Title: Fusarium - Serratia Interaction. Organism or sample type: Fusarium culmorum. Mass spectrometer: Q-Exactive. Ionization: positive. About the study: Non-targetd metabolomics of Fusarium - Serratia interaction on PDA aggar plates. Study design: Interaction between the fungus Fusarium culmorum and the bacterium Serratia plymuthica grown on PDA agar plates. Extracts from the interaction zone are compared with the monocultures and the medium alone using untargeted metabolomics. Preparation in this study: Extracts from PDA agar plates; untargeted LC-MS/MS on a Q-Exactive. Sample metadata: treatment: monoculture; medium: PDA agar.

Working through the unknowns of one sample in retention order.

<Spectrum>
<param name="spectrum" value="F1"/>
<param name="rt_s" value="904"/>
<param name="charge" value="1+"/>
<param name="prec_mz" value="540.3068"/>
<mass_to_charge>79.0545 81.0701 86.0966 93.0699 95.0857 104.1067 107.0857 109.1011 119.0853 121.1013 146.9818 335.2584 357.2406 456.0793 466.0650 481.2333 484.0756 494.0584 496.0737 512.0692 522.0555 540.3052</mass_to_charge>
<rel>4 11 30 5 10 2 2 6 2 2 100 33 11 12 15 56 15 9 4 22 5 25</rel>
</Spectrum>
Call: Tentatively the lipid LPC 18:3 (C26H48NO7P, [M+Na]+).
Assigned peaks: 540.3052 C26H48NNaO7P+ (precursor) | 481.2333 C23H39NaO7P+ (loss of C3H9N) | 335.2584 C21H35O3+ | 146.9818 C2H5NaO4P+ | 109.1011 C8H13+ | 95.0857 C7H11+ | 93.0699 C7H9+ | 86.0966 C5H12N+ | 81.0701 C6H9+ | 79.0545 C6H7+

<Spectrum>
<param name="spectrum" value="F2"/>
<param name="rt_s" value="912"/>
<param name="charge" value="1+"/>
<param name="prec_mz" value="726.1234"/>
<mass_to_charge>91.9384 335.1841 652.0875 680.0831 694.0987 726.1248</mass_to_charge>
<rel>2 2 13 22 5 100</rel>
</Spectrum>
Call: Losses from the precursor: CH4O to 694.0987, C2H6O to 680.0831.

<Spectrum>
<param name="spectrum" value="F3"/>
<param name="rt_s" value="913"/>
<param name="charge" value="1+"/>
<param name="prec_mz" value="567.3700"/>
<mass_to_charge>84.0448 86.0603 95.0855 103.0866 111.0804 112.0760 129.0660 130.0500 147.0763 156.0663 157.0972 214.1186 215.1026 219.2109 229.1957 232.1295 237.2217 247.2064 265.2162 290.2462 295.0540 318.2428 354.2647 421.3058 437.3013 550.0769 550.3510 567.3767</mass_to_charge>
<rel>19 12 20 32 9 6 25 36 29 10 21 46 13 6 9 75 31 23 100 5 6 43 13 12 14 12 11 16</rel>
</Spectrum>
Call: By mass alone: 156.0663 C7H10NO3+, 147.0763 C5H11N2O3+, 130.0500 C5H8NO3+, 129.0660 C5H9N2O2+, 112.0760 C6H10NO+, 103.0866 C4H11N2O+, 95.0855 C7H11+, 86.0603 C4H8NO+, 84.0448 C4H6NO+. Commonly read as 84.0448 (glutamate or glutamine fragment), though other structures fit.

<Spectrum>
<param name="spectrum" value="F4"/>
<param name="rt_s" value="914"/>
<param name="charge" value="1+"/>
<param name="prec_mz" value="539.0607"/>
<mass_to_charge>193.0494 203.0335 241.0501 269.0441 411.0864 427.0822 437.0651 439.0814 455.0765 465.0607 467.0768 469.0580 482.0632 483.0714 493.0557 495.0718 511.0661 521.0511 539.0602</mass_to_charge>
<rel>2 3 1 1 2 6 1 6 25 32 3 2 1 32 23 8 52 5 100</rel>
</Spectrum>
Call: Candidate ion formulas, none certain: C17H19N2O18+ 0.26. Losses from the precursor: CO to 511.0661, CO2 to 495.0718, CH2O2 to 493.0557, C2H2O3 to 465.0607.

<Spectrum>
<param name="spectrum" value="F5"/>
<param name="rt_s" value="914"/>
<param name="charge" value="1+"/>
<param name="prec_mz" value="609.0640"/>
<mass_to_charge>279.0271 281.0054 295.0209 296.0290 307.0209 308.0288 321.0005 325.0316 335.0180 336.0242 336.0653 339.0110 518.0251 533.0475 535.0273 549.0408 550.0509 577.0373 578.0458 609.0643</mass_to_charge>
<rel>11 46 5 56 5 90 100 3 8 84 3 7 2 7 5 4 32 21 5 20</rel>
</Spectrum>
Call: Tentative composition C30H18NaO13+.
Assigned peaks: 609.0643 C30H18NaO13+ (precursor) | 339.0110 C15H8NaO8+ | 336.0242 C16H9NaO7+• | 308.0288 C15H9NaO6+• | 307.0209 C15H8NaO6+ | 296.0290 C14H9NaO6+• | 295.0209 C14H8NaO6+ | 279.0271 C14H8NaO5+

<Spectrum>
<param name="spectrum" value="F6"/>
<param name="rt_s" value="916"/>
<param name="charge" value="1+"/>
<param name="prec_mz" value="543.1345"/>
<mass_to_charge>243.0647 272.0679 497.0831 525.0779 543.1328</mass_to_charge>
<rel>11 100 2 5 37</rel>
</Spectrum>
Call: The ion at 272.0679 would be the monomer if this is a proton-bound dimer. Candidate ion formulas, none certain: C17H28N4O14P+ 0.26.

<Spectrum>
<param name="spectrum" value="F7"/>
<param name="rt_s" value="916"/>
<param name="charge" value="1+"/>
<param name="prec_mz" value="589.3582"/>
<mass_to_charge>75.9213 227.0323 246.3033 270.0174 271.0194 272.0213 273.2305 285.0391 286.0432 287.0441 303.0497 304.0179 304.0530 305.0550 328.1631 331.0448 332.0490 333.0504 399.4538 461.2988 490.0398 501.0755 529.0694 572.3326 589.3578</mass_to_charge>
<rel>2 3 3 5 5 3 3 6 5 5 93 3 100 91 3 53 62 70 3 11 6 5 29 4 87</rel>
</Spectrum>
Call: Tentative composition C29H50N4NaO7+. This ion alone may not settle the call.

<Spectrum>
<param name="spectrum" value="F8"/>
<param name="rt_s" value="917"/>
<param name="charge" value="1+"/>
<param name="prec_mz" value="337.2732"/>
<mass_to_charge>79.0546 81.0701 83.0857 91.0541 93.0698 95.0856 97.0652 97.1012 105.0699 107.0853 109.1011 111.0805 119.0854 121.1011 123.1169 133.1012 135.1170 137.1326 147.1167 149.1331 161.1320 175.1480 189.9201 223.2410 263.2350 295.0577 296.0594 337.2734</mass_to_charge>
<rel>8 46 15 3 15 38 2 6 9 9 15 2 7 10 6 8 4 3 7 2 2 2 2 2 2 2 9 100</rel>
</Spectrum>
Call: C21H37O3+; most likely C21H38O4 as [M+H-H2O]+. No structure assigned.
Assigned peaks: 337.2734 C21H37O3+ (precursor) | 223.2410 C16H31+ | 175.1480 C13H19+ | 161.1320 C12H17+ | 147.1167 C11H15+ | 137.1326 C10H17+ | 135.1170 C10H15+ | 133.1012 C10H13+ | 123.1169 C9H15+ | 121.1011 C9H13+ | 119.0854 C9H11+ | 111.0805 C7H11O+ | 109.1011 C8H13+ | 107.0853 C8H11+ | 105.0699 C8H9+ | 97.1012 C7H13+ | 95.0856 C7H11+ | 93.0698 C7H9+ | 91.0541 C7H7+ | 83.0857 C6H11+ | 81.0701 C6H9+ | 79.0546 C6H7+

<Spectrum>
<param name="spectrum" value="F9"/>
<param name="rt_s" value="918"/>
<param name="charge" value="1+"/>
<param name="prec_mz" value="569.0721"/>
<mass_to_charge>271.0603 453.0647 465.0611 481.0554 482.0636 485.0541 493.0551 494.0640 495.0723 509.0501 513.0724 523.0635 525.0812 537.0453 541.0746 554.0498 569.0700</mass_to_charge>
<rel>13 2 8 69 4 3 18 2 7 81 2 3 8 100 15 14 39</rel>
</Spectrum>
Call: C30H17O12+; most likely C30H16O12 as [M+H]+. No structure assigned.
Assigned peaks: 569.0700 C30H17O12+ (precursor) | 541.0746 C29H17O11+ (loss of CO) | 525.0812 C29H17O10+ (loss of CO2) | 495.0723 C28H15O9+ (loss of C2H2O3)

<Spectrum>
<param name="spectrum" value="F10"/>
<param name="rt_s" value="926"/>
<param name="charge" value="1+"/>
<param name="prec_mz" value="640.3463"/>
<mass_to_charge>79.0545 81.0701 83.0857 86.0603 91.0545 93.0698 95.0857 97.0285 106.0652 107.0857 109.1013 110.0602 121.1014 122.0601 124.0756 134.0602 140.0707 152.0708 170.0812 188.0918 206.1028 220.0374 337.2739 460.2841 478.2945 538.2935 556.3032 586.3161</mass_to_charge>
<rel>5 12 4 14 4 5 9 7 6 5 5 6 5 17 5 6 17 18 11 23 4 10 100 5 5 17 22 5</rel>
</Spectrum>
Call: C29H55NO12P+; most likely C29H54NO12P as [M+H]+. No structure assigned. A better scan would help confirm this.
Assigned peaks: 586.3161 C29H49NO9P+ (loss of 3 H2O) | 556.3032 C28H47NO8P+ (loss of CH8O4) | 538.2935 C28H45NO7P+ | 478.2945 C23H45NO7P+ | 460.2841 C23H43NO6P+ | 337.2739 C21H37O3+ | 220.0374 C7H11NO5P+ | 188.0918 C8H14NO4+ | 170.0812 C8H12NO3+ | 152.0708 C8H10NO2+ | 140.0707 C7H10NO2+ | 134.0602 C8H8NO+ | 124.0756 C7H10NO+ | 122.0601 C7H8NO+ | 121.1014 C9H13+ | 110.0602 C6H8NO+ | 109.1013 C8H13+ | 107.0857 C8H11+ | 106.0652 C7H8N+ | 97.0285 C5H5O2+ | 95.0857 C7H11+ | 93.0698 C7H9+ | 91.0545 C7H7+ | 86.0603 C4H8NO+ | 81.0701 C6H9+ | 79.0545 C6H7+
Ranked candidates for C29H54NO12P [M+H]+: CCCCCC=CCC=CCCCCCCCC(=O)OCC(O)COP(=O)(O)OCCNCC1(O)OCC(O)C(O)C1O 0.32 | CCCCCC=CCC=CCCCCCCCC(=O)OC(CO)COP(=O)(O)OCCNCC1(O)OCC(O)C(O)C1O 0.22 | Hexosyl LPE 18:2, CCCCCC=CCC=CCCCCCCCC(=O)OC(CO)COP(=O)(O)OCCNC1OC(CO)C(O)C(O)C1O 0.05 | other 0.41

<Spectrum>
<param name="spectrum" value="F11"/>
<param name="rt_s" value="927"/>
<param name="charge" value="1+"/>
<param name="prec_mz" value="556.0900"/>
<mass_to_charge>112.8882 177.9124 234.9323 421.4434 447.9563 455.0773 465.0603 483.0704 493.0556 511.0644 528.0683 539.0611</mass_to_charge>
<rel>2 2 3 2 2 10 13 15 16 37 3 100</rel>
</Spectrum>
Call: Candidate ion formulas, none certain: C29H18NO11+ 0.30.

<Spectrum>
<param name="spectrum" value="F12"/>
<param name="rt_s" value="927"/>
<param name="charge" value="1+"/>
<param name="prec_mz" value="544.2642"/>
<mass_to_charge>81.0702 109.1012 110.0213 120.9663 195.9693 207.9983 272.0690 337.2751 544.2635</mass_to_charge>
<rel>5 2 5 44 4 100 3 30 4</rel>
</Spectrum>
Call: Probably LPS 18:2, C24H44NO9P, as [M+Na]+.
Assigned peaks: 544.2635 C24H44NNaO9P+ (precursor) | 337.2751 C21H37O3+ | 207.9983 C3H8NNaO6P+ | 110.0213 C3H5NNaO2+ | 81.0702 C6H9+

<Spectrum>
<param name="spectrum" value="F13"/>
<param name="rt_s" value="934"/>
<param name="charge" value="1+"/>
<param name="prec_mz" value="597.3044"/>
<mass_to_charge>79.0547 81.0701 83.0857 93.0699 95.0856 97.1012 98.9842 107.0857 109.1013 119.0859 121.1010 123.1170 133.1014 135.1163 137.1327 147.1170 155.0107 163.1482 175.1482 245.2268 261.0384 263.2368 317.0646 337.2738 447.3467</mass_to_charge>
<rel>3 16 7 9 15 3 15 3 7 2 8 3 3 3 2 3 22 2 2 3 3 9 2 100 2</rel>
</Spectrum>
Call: Tentatively the lipid LPI 18:2 (C27H49O12P, [M+H]+).
Assigned peaks: 337.2738 C21H37O3+ | 263.2368 C18H31O+ | 155.0107 C3H8O5P+ | 121.1010 C9H13+ | 109.1013 C8H13+ | 98.9842 H4O4P+ | 95.0856 C7H11+ | 93.0699 C7H9+ | 83.0857 C6H11+ | 81.0701 C6H9+

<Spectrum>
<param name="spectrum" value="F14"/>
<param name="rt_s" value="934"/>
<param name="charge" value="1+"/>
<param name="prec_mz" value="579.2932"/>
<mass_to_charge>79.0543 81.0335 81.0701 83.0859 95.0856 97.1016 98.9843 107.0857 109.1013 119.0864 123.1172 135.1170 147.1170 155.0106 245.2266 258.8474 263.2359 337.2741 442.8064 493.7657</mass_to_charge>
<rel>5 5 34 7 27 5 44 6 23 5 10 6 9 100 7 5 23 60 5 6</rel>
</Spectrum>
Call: Tentative composition C27H48O11P+. Class: Glycerophospholipids.
Assigned peaks: 337.2741 C21H37O3+ | 263.2359 C18H31O+ | 245.2266 C18H29+ | 155.0106 C3H8O5P+ | 147.1170 C11H15+ | 135.1170 C10H15+ | 123.1172 C9H15+ | 119.0864 C9H11+ | 109.1013 C8H13+ | 107.0857 C8H11+ | 98.9843 H4O4P+ | 97.1016 C7H13+ | 95.0856 C7H11+ | 83.0859 C6H11+ | 81.0701 C6H9+ | 81.0335 C5H5O+ | 79.0543 C6H7+

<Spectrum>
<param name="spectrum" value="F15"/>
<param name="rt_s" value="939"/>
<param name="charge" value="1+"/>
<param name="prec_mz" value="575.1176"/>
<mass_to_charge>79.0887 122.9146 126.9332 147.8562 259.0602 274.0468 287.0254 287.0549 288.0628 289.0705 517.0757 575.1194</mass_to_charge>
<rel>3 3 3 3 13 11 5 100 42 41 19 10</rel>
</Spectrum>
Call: Candidate ion formulas, none certain: C30H23O12+ 0.54; C28H24NaO12+ 0.15. The first would be C30H22O12 as [M+H]+. If C30H23O12+: fragment formulas: 517.0757 C27H17O11+, 289.0705 C15H13O6+, 287.0549 C15H11O6+, 287.0254 C7H11O12+, 259.0602 C14H11O5+.

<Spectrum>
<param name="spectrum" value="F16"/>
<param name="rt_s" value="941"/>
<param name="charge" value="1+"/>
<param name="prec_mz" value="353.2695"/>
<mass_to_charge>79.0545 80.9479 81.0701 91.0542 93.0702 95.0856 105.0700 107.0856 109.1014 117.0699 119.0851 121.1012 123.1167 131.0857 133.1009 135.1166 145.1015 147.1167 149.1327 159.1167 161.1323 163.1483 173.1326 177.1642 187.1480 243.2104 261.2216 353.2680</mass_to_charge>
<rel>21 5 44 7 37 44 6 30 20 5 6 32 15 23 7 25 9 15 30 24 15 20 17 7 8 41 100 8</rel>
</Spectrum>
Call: Tentatively the lipid MG 18:3 (C21H36O4, [M+H]+).
Assigned peaks: 353.2680 C21H37O4+ (precursor) | 261.2216 C18H29O+ (loss of C3H8O3) | 243.2104 C18H27+ | 187.1480 C14H19+ | 177.1642 C13H21+ | 173.1326 C13H17+ | 163.1483 C12H19+ | 161.1323 C12H17+ | 159.1167 C12H15+ | 149.1327 C11H17+ | 147.1167 C11H15+ | 145.1015 C11H13+ | 135.1166 C10H15+ | 133.1009 C10H13+ | 131.0857 C10H11+ | 123.1167 C9H15+ | 121.1012 C9H13+ | 119.0851 C9H11+ | 117.0699 C9H9+ | 109.1014 C8H13+ | 107.0856 C8H11+ | 105.0700 C8H9+ | 95.0856 C7H11+ | 93.0702 C7H9+ | 91.0542 C7H7+ | 81.0701 C6H9+ | 79.0545 C6H7+

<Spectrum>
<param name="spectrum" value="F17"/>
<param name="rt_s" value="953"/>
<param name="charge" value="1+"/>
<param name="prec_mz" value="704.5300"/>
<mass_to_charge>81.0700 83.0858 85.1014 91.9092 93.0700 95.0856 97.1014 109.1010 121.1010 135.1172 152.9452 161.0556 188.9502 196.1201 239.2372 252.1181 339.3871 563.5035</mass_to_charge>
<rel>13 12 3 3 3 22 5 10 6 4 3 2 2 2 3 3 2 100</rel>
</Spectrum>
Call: By mass alone: 121.1010 C9H13+, 109.1010 C8H13+, 95.0856 C7H11+, 83.0858 C6H11+, 81.0700 C6H9+.

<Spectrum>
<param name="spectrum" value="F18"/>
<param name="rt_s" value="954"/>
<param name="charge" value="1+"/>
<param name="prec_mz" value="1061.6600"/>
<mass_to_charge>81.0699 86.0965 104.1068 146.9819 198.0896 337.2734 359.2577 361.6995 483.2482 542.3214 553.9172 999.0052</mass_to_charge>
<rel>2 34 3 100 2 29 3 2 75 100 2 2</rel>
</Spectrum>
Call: Ion formula C52H100N2NaO14P2+; adduct and structure open. Class: Glycerophospholipids.
Assigned peaks: 146.9819 C2H5NaO4P+ | 86.0965 C5H12N+

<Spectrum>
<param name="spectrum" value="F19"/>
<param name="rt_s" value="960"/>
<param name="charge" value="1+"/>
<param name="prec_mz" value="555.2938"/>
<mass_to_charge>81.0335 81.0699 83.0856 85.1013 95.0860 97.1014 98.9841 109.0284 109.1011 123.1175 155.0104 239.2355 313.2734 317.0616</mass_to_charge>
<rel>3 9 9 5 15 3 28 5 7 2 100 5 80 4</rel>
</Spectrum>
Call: Probably LPI 16:0, C25H49O12P, as [M+H-H2O]+.
Assigned peaks: 313.2734 C19H37O3+ | 155.0104 C3H8O5P+ | 109.1011 C8H13+ | 109.0284 C6H5O2+ | 98.9841 H4O4P+ | 95.0860 C7H11+ | 85.1013 C6H13+ | 83.0856 C6H11+ | 81.0699 C6H9+
